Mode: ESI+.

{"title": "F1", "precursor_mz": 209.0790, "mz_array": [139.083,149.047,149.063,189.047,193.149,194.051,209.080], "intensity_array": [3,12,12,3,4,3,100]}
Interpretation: Tentative composition C11H13O4+. This scan alone may not settle the call. Observed at 134 s.

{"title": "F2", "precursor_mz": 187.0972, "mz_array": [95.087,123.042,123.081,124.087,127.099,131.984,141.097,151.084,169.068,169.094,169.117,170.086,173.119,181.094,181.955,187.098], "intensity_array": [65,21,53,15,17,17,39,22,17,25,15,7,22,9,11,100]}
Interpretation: Mass differences fit CH2O2 + H2O to 123.081. Tentative composition C9H15O4+. This scan alone may not settle the call. Observed at 135 s.

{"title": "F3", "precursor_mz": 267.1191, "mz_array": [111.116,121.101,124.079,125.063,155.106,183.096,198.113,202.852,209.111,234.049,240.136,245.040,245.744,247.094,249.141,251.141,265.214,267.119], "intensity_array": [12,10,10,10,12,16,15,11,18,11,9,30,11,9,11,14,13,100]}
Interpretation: Tentative composition C12H20NaO5+. This ion alone may not settle the call. Observed at 133 s.

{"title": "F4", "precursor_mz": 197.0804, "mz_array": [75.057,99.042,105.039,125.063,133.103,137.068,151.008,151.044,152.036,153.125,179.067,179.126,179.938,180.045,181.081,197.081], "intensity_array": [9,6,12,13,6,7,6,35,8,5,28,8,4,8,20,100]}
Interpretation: Composition C10H13O4+; not identified further. This scan alone may not settle the call. Observed at 132 s.

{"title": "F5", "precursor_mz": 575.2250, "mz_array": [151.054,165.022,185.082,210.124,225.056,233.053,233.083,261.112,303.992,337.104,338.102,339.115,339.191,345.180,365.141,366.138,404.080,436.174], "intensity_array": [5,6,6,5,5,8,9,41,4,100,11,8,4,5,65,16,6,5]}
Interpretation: Ion C31H36NaO9+, likely [M+Na]+ of C31H36O9; structure open. This scan alone may not settle the call. (p = 0.74). Observed at 130 s.

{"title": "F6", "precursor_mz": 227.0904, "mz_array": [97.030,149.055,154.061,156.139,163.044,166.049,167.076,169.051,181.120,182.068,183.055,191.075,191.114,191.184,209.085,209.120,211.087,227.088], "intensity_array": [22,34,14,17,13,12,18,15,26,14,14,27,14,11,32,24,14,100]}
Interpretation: Mass differences fit HCl to 191.114, CH3NO to 182.068. Observed at 135 s.

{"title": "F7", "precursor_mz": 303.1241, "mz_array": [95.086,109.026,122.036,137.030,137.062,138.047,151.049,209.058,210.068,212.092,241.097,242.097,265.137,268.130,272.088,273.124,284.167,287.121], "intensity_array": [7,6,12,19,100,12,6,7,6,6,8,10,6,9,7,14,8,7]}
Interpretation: Ion C17H19O5+, likely [M+H]+ of C17H18O5; structure open. This scan alone may not settle the call. (p = 0.78). Observed at 129 s.

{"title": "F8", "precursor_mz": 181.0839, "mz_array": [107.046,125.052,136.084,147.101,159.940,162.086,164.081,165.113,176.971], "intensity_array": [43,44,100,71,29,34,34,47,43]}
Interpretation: Tentative composition C10H13O3+. This scan alone may not settle the call. Observed at 129 s.

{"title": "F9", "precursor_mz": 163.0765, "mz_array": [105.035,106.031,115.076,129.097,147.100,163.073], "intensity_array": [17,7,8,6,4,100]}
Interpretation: Tentative composition C10H11O2+. This scan alone may not settle the call. Observed at 130 s.

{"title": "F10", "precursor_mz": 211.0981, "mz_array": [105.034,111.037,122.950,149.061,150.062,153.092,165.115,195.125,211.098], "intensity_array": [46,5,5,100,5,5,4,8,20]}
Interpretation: Main product ions: 153.092 C9H13O2+, 149.061 C9H9O2+, 105.034 C7H5O+. [M+H]+ of C11H14O4, probably 2-(2-Hydroxyethoxy)ethyl benzoate, O=C(OCCOCCO)c1ccccc1. Class: Benzene and substituted derivatives. (p = 0.74). Observed at 127 s.
Possible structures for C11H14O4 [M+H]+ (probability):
  2-(2-Hydroxyethoxy)ethyl benzoate, O=C(OCCOCCO)c1ccccc1: 0.74
  not listed: 0.26

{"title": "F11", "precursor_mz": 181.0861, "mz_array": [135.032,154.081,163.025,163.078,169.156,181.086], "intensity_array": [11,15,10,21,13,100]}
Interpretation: Composition C10H13O3+; not identified further. This scan alone may not settle the call. Observed at 132 s.

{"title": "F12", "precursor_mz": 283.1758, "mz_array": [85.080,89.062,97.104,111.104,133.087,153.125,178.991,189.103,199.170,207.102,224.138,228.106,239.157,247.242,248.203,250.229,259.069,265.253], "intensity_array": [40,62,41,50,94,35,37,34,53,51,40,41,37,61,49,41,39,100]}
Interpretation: Composition C12H27O7+; not identified further. This scan alone may not settle the call. Some main peaks are unassigned, so the spectrum may be mixed. Observed at 128 s.

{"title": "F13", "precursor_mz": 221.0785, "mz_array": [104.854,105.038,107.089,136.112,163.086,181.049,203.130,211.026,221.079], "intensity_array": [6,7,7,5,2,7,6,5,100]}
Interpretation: Tentative composition C10H14NaO4+. This ion alone may not settle the call. Observed at 131 s.

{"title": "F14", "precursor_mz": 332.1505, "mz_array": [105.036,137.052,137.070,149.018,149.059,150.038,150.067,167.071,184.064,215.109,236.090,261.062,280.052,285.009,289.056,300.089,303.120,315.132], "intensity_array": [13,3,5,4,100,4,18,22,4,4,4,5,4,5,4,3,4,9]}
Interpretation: Composition C18H22NO5+; not identified further. This scan alone may not settle the call. (p = 0.95). Observed at 127 s.
Possible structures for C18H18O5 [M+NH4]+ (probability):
  Diethylene glycol dibenzoate, O=C(OCCOCCOC(=O)c1ccccc1)c1ccccc1: 0.30
  not listed: 0.70

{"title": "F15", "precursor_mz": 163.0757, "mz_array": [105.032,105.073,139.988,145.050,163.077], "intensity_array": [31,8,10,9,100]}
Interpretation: Composition C10H11O2+; not identified further. This scan alone may not settle the call. (p = 0.98). Observed at 132 s.
Possible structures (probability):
  Benzoylacetone, CC(=O)CC(=O)c1ccccc1 as [M+H]+: 0.26
  Allyl benzoate, C=CCOC(=O)c1ccccc1 as [M+H]+: 0.19
  3-hydroxypropyl benzoate, O=C(OCCCO)c1ccccc1 as [M+H-H2O]+: 0.03
  not listed: 0.52

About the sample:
Source: Homo sapiens
Mass spectrometer: maXis
This injection: treatment: decomposition of donor body outdoors; method: reverse phase C18, positive ESI, maXis II; extract: 80% methanol; material: skin swab; clinical group: deceased
Dataset: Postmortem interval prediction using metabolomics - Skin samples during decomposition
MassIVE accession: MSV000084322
